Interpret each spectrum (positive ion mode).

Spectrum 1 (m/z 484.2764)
484.2733:8[C22H38N5O7+ (precursor)] 466.2662:9[C22H36N5O6+] 438.2793:2 438.2651:3 421.2400:1 353.1821:68[C16H25N4O5+] 336.1559:2 325.1878:62[C15H25N4O4+] 324.1593:2 308.1638:11[C20H22NO2+] 308.1471:3 307.1727:2 290.1490:1 270.1469:3 262.1453:1 245.1860:58[C12H25N2O3+] 242.1395:1 240.0982:100[C10H14N3O4+] 229.1558:7[C11H21N2O3+] 223.0729:10[C10H11N2O4+] 222.0847:3 212.1024:29[C9H14N3O3+] 199.1812:2 197.1291:11[C10H17N2O2+] 195.0754:21 180.0847:1 167.0825:7[C8H11N2O2+] 152.1052:2 132.1017:4[C6H14NO2+] 129.0659:48[C5H9N2O2+] 86.0975:85[C5H12N+] 84.0451:33[C4H6NO+] 70.0663:1 69.0712:5[C5H9+] 56.0534:1
Interpretation: C22H38N5O7+; most likely C22H37N5O7 as [M+H]+. No structure assigned. Retention time: 12.3 min.
Chance of each structure for C22H37N5O7 [M+H]+: 0.06 CCC(C)C(NC(=O)C(NC(=O)C(CCC(N)=O)NC(=O)C1CCC(=O)N1)C(C)CC)C(=O)O (in silico); 0.04 CCC(C)C(NC(=O)C(CCC(N)=O)NC(=O)C1CCC(=O)N1)C(=O)NC(CC(C)C)C(=O)O (in silico); 0.90 something else

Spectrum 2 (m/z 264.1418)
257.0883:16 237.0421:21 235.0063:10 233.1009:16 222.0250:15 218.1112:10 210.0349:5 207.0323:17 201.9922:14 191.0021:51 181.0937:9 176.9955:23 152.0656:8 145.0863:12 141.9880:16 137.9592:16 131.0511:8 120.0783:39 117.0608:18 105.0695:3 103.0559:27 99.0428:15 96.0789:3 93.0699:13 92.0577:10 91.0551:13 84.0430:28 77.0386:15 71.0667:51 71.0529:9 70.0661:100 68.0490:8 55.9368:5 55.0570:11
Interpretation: Ion formula probably C14H19N2O3+. What was isolated is the M+1 isotope of that ion. Retention time: 12.3 min.

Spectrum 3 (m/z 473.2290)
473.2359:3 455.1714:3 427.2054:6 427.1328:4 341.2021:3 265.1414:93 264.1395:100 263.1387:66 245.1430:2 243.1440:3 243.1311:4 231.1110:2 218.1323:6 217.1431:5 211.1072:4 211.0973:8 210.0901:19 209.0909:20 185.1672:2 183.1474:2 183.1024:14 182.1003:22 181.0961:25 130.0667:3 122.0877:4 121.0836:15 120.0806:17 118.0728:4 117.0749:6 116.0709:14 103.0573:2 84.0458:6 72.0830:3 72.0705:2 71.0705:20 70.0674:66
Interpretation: Ion formula probably C24H31N4O6+. What was isolated is the M+2 isotope of that ion. Retention time: 12.3 min.

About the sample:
Source given for the study: vinegar
Instrument: Agilent 5977B,  TripleTOF5600
Material: commercial vinegar
Study: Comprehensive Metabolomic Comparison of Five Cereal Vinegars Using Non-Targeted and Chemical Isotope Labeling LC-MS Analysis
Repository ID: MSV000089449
